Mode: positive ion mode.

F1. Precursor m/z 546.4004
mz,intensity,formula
89.060,100,
133.086,74,
291.232,37,C19H31O2+
121.065,33,C8H9O+
165.091,26,C10H13O2+
247.206,23,C17H27O+
529.374,23,C29H53O8+ (loss of NH3)
85.102,20,C6H13+
177.112,19,
403.233,19,C20H35O8+
209.117,13,C12H17O3+
147.081,12,C10H11O+
87.045,11,C4H7O2+
335.257,9,
135.081,6,C9H11O+
149.096,5,C10H13O+
163.112,4,
93.070,3,
221.139,3,
273.221,3,
315.181,3,
546.395,3,C29H56NO8+ (precursor)
ID: [M+NH4]+ of C29H52O8; a weak lead is CCCCCCCCCc1ccc(OCCOCCOCCOCCOCCOCCOCCO)cc1 or something close to it. Likely class: Benzene and substituted derivatives. Estimated probability 0.52. RT 405 s.
Possible structures for C29H52O8 [M+NH4]+ (probability): 0.22 CCCCCCCCCc1ccc(OCCOCCOCCOCCOCCOCCOCCO)cc1; 0.18 CCCCCCC(C)(C)c1ccc(OCCOCCOCCOCCOCCOCCOCCO)cc1; 0.60 none of these

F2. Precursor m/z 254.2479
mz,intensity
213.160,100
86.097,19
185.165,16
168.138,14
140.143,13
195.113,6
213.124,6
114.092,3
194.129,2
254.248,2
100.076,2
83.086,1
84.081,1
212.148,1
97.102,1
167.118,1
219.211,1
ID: Small ions: 168.138 C10H18NO+, 140.143 C9H18N+, 86.097 C5H12N+. Commonly read as 86.097 (leucine or isoleucine immonium), though other structures fit. RT 409 s.

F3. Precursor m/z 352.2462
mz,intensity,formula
81.019,100,CH5O4+
194.115,77,C9H17NNaO2+
94.027,32,C3H5NNaO+
150.089,25,C7H13NNaO+
165.113,23,C7H17O4+
180.100,12,C8H15NNaO2+
210.110,11,C9H17NNaO3+
136.073,10,C6H11NNaO+
108.042,9,C4H7NNaO+
122.058,7,C5H9NNaO+
164.105,6,C8H15NNaO+
208.131,5,C10H19NNaO2+
192.100,4,C9H15NNaO2+
222.146,4,
236.162,4,
95.035,2,
306.241,2,
124.037,2,
123.066,2,
350.230,2,
138.053,2,
193.144,2,
ID: C18H35NNaO4+; most likely C18H35NO4 as [M+Na]+. No structure assigned. Estimated probability 0.77. RT 407 s.
Possible structures for C18H35NO4 [M+Na]+ (probability): 0.19 CCCCCCCCC1OOC(CCCCCCCC(N)=O)O1 (in silico); 0.81 none of these

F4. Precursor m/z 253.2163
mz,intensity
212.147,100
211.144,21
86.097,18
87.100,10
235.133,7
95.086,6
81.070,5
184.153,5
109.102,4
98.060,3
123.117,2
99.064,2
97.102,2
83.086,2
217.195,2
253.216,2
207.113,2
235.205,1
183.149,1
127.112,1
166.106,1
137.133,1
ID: Small ions: 95.086 C7H11+. RT 397 s.

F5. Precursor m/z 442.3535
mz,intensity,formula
271.154,100,C14H23O5+
401.257,58,
121.065,45,C8H9O+
442.356,45,C25H48NO5+ (precursor)
89.060,33,
165.091,31,C10H13O2+
133.086,26,
272.160,26,
397.294,25,C23H41O5+ (loss of C2H7N)
155.082,21,
169.134,19,
86.097,18,
197.129,14,
339.238,13,
127.087,12,
177.112,10,
171.077,8,
226.155,8,
109.101,8,C8H13+
85.101,8,C6H13+
245.128,8,
329.184,7,
ID: Ion formula C25H48NO5+; adduct and structure open. A better scan would help confirm this. Estimated probability 0.94. RT 407 s.

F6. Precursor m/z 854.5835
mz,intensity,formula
89.060,100,C4H9O2+
133.086,58,C6H13O3+
87.045,30,C4H7O2+
291.232,28,C19H31O2+
247.207,21,C17H27O+
177.112,17,C8H17O4+
85.102,17,C6H13+
121.066,13,C8H9O+
131.071,11,C6H11O3+
147.081,10,C10H11O+
135.081,8,C9H11O+
149.096,6,C10H13O+
165.091,6,C10H13O2+
175.097,5,C8H15O4+
854.582,5,C43H84NO15+ (precursor)
221.139,5,C10H21O5+
91.055,4,C7H7+
163.112,4,C11H15O+
273.222,4,
191.107,4,
211.133,4,
107.086,3,
ID: [M+NH4]+ of C43H80O15; a weak lead is CCCCCCCCCc1ccc(OCCOCCOCCOCCOCCOCCOCCOCCOCCOCCOCCOCCOCCOCCO)cc1 or something close to it. Estimated probability 0.52. RT 400 s.
Possible structures for C43H80O15 [M+NH4]+ (probability): 0.33 CCCCCCCCCc1ccc(OCCOCCOCCOCCOCCOCCOCCOCCOCCOCCOCCOCCOCCOCCO)cc1; 0.06 CCC(C)CCC(CC)c1ccc(OCCOCCOCCOCCOCCOCCOCCOCCOCCOCCOCCOCCOCCOCCO)cc1; 0.04 CCCCCCC(C)(C)c1ccc(OCCOCCOCCOCCOCCOCCOCCOCCOCCOCCOCCOCCOCCOCCO)cc1; 0.57 none of these

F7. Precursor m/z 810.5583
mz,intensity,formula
89.060,100,C4H9O2+
133.086,62,C6H13O3+
87.045,30,C4H7O2+
291.231,29,C19H31O2+
247.205,23,C17H27O+
85.102,17,C6H13+
177.112,16,C8H17O4+
147.080,14,C10H11O+
121.065,13,C8H9O+
149.096,9,C10H13O+
131.071,9,C6H11O3+
175.097,8,C8H15O4+
135.081,7,C9H11O+
165.091,5,C10H13O2+
163.112,5,C11H15O+
810.550,5,C41H80NO14+ (precursor)
177.088,5,
335.257,4,C21H35O3+
793.522,4,
117.091,3,
177.126,3,
175.112,3,
ID: [M+NH4]+ of C41H76O14; a weak lead is CCCCCCCCCc1ccc(OCCOCCOCCOCCOCCOCCOCCOCCOCCOCCOCCOCCOCCO)cc1 or something close to it. Estimated probability 0.52. RT 401 s.
Possible structures for C41H76O14 [M+NH4]+ (probability): 0.23 CCCCCCCCCc1ccc(OCCOCCOCCOCCOCCOCCOCCOCCOCCOCCOCCOCCOCCO)cc1; 0.05 CCCCCCC(C)(C)c1ccc(OCCOCCOCCOCCOCCOCCOCCOCCOCCOCCOCCOCCOCCO)cc1; 0.05 CCC(C)CCC(CC)c1ccc(OCCOCCOCCOCCOCCOCCOCCOCCOCCOCCOCCOCCOCCO)cc1; 0.03 CCCCCC(C)(CC)c1ccc(OCCOCCOCCOCCOCCOCCOCCOCCOCCOCCOCCOCCOCCO)cc1; 0.64 none of these

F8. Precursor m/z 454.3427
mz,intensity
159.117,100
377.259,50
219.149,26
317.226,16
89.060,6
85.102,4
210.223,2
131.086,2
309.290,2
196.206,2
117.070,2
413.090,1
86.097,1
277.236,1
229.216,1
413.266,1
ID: Ranked ion formulas (unconfirmed): C28H44N3O2+, score 0.74. Top candidate: [M+H]+ of C28H43N3O2. If C28H44N3O2+: assigned ions: 377.259 C25H33N2O+, 219.149 C13H19N2O+, 159.117 C12H15+. RT 399 s.

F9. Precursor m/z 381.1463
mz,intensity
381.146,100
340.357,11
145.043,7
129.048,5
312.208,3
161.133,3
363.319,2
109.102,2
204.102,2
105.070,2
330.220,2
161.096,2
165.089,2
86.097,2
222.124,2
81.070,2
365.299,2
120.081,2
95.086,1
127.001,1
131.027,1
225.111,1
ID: Small ions: 161.133 C12H17+, 120.081 C8H10N+, 109.102 C8H13+, 105.070 C8H9+, 95.086 C7H11+, 86.097 C5H12N+, 81.070 C6H9+. Commonly read as 86.097 (leucine or isoleucine immonium), though other structures fit. RT 393 s.

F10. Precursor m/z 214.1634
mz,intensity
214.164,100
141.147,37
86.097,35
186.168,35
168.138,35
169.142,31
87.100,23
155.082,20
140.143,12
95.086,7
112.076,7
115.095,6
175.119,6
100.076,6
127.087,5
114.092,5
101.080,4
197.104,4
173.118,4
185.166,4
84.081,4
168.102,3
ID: Neutral losses: CO to 186.168, CH3NO to 169.142. Small ions: 140.143 C9H18N+, 95.086 C7H11+, 86.097 C5H12N+, 84.081 C5H10N+. Commonly read as 86.097 (leucine or isoleucine immonium), though other structures fit. RT 411 s.

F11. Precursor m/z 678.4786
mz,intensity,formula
89.060,100,C4H9O2+
133.086,72,C6H13O3+
291.232,38,C19H31O2+
247.206,25,C17H27O+
87.045,22,C4H7O2+
177.112,20,C8H17O4+
121.065,19,C8H9O+
85.102,17,C6H13+
147.081,13,C10H11O+
165.091,13,C10H13O2+
131.070,9,C6H11O3+
661.456,9,
400.244,9,
399.241,8,
149.097,7,C10H13O+
335.258,7,C21H35O3+
678.476,6,C35H68NO11+ (precursor)
135.081,5,C9H11O+
175.097,5,C8H15O4+
191.107,5,C12H15O2+
209.118,4,C12H17O3+
163.112,4,
ID: [M+NH4]+ of C35H64O11; a weak lead is CCCCCCCCCc1ccc(OCCOCCOCCOCCOCCOCCOCCOCCOCCOCCO)cc1 or something close to it. Likely class: Phenol ethers. Estimated probability 0.52. RT 404 s.
Possible structures for C35H64O11 [M+NH4]+ (probability): 0.18 CCCCCCCCCc1ccc(OCCOCCOCCOCCOCCOCCOCCOCCOCCOCCO)cc1; 0.14 CCCCCCC(C)(C)c1ccc(OCCOCCOCCOCCOCCOCCOCCOCCOCCOCCO)cc1; 0.06 CC(C)CC(C)CC(C)c1ccc(OCCOCCOCCOCCOCCOCCOCCOCCOCCOCCO)cc1; 0.62 none of these

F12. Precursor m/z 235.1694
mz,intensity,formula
235.169,100,C15H23O2+ (precursor)
179.107,23,C11H15O2+ (loss of C4H8)
110.072,4,
162.103,1,
166.061,1,
123.044,1,C7H7O2+
217.195,1,
207.126,1,
95.086,1,
217.109,1,
ID: C15H23O2+; most likely C15H22O2 as [M+H]+. No structure assigned. Estimated probability 0.85. RT 394 s.
Possible structures for C15H22O2 [M+H]+ (probability): 0.13 butan-2-yl 4-tert-butylbenzoate, CCC(C)OC(=O)c1ccc(C(C)(C)C)cc1; 0.07 butyl 4-tert-butylbenzoate, CCCCOC(=O)c1ccc(C(C)(C)C)cc1; 0.04 7-butyl-2,2-dimethyl-3,4-dihydrochromen-6-ol, CCCCc1cc2c(cc1O)CCC(C)(C)O2; 0.04 butyl 4-(2-methylpropyl)benzoate, CCCCOC(=O)c1ccc(CC(C)C)cc1; 0.72 none of these

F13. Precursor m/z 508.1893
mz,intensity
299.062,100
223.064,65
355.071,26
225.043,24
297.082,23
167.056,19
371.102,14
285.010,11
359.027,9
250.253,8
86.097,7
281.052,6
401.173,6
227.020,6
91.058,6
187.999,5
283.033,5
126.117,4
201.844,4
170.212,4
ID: Likely siloxane background ion. Estimated probability 0.95. RT 413 s.

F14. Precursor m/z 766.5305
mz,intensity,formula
89.060,100,C4H9O2+
133.086,66,C6H13O3+
291.232,30,C19H31O2+
87.045,28,C4H7O2+
247.206,22,C17H27O+
85.102,17,C6H13+
177.112,15,C8H17O4+
121.065,14,C8H9O+
147.081,12,C10H11O+
131.071,9,C6H11O3+
165.091,9,C10H13O2+
149.096,8,C10H13O+
175.097,7,C8H15O4+
766.533,6,C39H76NO13+ (precursor)
335.258,6,C21H35O3+
749.502,5,C39H73O13+ (loss of NH3)
163.112,4,C11H15O+
135.081,4,
191.106,3,
221.139,3,
209.117,3,
273.221,3,
ID: [M+NH4]+ of C39H72O13; a weak lead is CCCCCCCCCc1ccc(OCCOCCOCCOCCOCCOCCOCCOCCOCCOCCOCCOCCO)cc1 or something close to it. Estimated probability 0.52. RT 401 s.
Possible structures for C39H72O13 [M+NH4]+ (probability): 0.33 CCCCCCCCCc1ccc(OCCOCCOCCOCCOCCOCCOCCOCCOCCOCCOCCOCCO)cc1; 0.04 CCCCCCC(C)(C)c1ccc(OCCOCCOCCOCCOCCOCCOCCOCCOCCOCCOCCOCCO)cc1; 0.63 none of these

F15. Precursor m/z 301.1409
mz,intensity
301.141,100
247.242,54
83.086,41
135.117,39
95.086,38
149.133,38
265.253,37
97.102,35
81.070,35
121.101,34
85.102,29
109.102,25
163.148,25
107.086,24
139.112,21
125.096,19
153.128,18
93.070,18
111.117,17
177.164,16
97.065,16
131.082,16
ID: Small ions: 163.148 C12H19+, 153.128 C10H17O+, 149.133 C11H17+, 139.112 C9H15O+, 135.117 C10H15+, 131.082 C5H11N2O2+, 125.096 C8H13O+, 121.101 C9H13+, 111.117 C8H15+, 109.102 C8H13+, 107.086 C8H11+, 97.102 C7H13+, 97.065 C6H9O+, 95.086 C7H11+, 93.070 C7H9+, 85.102 C6H13+, 83.086 C6H11+, 81.070 C6H9+. RT 403 s.

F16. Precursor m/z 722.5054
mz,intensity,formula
89.060,100,C4H9O2+
133.086,69,C6H13O3+
291.232,34,C19H31O2+
87.045,29,C4H7O2+
247.206,24,C17H27O+
85.102,20,C6H13+
177.112,18,C8H17O4+
121.065,18,C8H9O+
147.080,11,C10H11O+
131.070,10,C6H11O3+
705.477,9,C37H69O12+ (loss of NH3)
165.091,8,C10H13O2+
149.096,8,C10H13O+
722.505,8,C37H72NO12+ (precursor)
335.258,6,C21H35O3+
163.112,5,C11H15O+
175.097,5,C8H15O4+
135.081,5,C9H11O+
191.107,4,C12H15O2+
273.221,4,C19H29O+
209.117,4,C12H17O3+
117.091,3,
ID: [M+NH4]+ of C37H68O12; a weak lead is CCCCCCCCCc1ccc(OCCOCCOCCOCCOCCOCCOCCOCCOCCOCCOCCO)cc1 or something close to it. Likely class: Phenol ethers. Estimated probability 0.52. RT 402 s.
Possible structures for C37H68O12 [M+NH4]+ (probability): 0.34 CCCCCCCCCc1ccc(OCCOCCOCCOCCOCCOCCOCCOCCOCCOCCOCCO)cc1; 0.09 CCCCCCC(C)(C)c1ccc(OCCOCCOCCOCCOCCOCCOCCOCCOCCOCCOCCO)cc1; 0.04 CCC(C)CCC(CC)c1ccc(OCCOCCOCCOCCOCCOCCOCCOCCOCCOCCOCCO)cc1; 0.53 none of these

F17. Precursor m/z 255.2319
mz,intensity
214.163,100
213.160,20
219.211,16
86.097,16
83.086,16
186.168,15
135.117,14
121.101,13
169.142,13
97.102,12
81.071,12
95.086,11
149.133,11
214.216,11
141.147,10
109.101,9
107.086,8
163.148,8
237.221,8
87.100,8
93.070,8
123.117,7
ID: Neutral losses: 2 H2O to 219.211. Small ions: 123.117 C9H15+, 109.101 C8H13+, 97.102 C7H13+, 95.086 C7H11+, 83.086 C6H11+, 81.071 C6H9+. RT 396 s.

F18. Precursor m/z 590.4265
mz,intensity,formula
89.060,100,
133.086,73,
291.232,45,C19H31O2+
247.206,30,C17H27O+
121.065,27,C8H9O+
85.102,22,C6H13+
177.112,21,
165.091,20,C10H13O2+
573.400,19,C31H57O9+ (loss of NH3)
87.045,16,C4H7O2+
147.080,12,C10H11O+
447.259,11,C22H39O9+
209.117,9,C12H17O3+
335.258,8,
590.427,7,C31H60NO9+ (precursor)
149.096,6,C10H13O+
135.080,5,C9H11O+
131.070,5,C6H11O3+
93.070,5,C7H9+
191.107,4,C12H15O2+
163.112,4,
91.055,3,
ID: [M+NH4]+ of C31H56O9; a weak lead is CCCCCCCCCc1ccc(OCCOCCOCCOCCOCCOCCOCCOCCO)cc1 or something close to it. Likely class: Phenol ethers. Estimated probability 0.52. RT 404 s.
Possible structures for C31H56O9 [M+NH4]+ (probability): 0.30 CCCCCCCCCc1ccc(OCCOCCOCCOCCOCCOCCOCCOCCO)cc1; 0.20 CCCCCCC(C)(C)c1ccc(OCCOCCOCCOCCOCCOCCOCCOCCO)cc1; 0.50 none of these

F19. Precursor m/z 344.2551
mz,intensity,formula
86.097,100,C5H12N+
199.181,48,C11H23N2O+
227.175,19,C12H23N2O2+
185.165,15,C10H21N2O+
231.170,8,C11H23N2O3+
213.160,6,C11H21N2O2+
303.230,1,
132.102,1,
118.087,1,
ID: [M+H]+ of C17H33N3O4; a weak lead is Val-Leu-Ile, CCC(C)C(NC(=O)C(CC(C)C)NC(=O)C(N)C(C)C)C(=O)O or something close to it. Likely class: Polypeptides. Estimated probability 0.51. RT 409 s.

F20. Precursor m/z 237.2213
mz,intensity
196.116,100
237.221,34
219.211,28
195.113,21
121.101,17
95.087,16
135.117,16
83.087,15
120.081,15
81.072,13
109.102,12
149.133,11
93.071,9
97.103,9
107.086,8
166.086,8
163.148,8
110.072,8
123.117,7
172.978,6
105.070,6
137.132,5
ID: Neutral losses: H2O to 219.211. Small ions: 163.148 C12H19+, 149.133 C11H17+, 137.132 C10H17+, 135.117 C10H15+, 123.117 C9H15+, 121.101 C9H13+, 109.102 C8H13+, 107.086 C8H11+, 93.071 C7H9+. RT 390 s.

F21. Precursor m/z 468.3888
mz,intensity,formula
89.060,100,
133.086,57,
451.362,25,C24H51O7+ (loss of NH3)
177.113,21,
85.102,18,C6H13+
283.175,14,C12H27O7+
210.222,13,C14H28N+
274.217,10,
275.221,10,
257.248,9,C16H33O2+
143.070,8,C7H11O3+
219.158,8,
218.154,6,C14H20NO+
302.059,6,
97.102,6,C7H13+
99.117,6,C7H15+
121.065,5,C8H9O+
86.097,4,
87.045,4,C4H7O2+
303.055,4,
331.702,4,
221.256,4,
ID: [M+NH4]+ of C24H50O7; a weak lead is Hexaethylene glycol monododecyl ether, CCCCCCCCCCCCOCCOCCOCCOCCOCCOCCO or something close to it. Likely class: Organooxygen compounds. Estimated probability 0.51. RT 413 s.
Possible structures for C24H50O7 [M+NH4]+ (probability): 0.51 Hexaethylene glycol monododecyl ether, CCCCCCCCCCCCOCCOCCOCCOCCOCCOCCO; 0.49 none of these

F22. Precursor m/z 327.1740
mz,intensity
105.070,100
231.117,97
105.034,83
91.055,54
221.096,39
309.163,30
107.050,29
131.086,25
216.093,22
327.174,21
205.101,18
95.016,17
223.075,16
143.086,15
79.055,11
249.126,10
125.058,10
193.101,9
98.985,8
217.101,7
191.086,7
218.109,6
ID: Ranked ion formulas (unconfirmed): C24H23O+, score 0.66; C16H27N2O3S+, score 0.34. If C24H23O+: assigned ions: 309.163 C24H21+, 231.117 C18H15+, 221.096 C16H13O+, 217.101 C17H13+, 205.101 C16H13+, 193.101 C15H13+, 191.086 C15H11+, 143.086 C11H11+, 131.086 C10H11+, 107.050 C7H7O+, 105.070 C8H9+, 105.034 C7H5O+, 91.055 C7H7+, 79.055 C6H7+. Neutral losses: H2O to 309.163, C6H6 to 249.126. RT 390 s.

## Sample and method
Mass spectrometer: Q Exactive
Preparation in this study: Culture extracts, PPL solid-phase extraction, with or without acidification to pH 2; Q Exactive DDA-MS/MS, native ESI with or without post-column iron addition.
Sample metadata: medium: iron-supplemented medium; extract: PPL SPE, not acidified; run type: medium control
Dataset: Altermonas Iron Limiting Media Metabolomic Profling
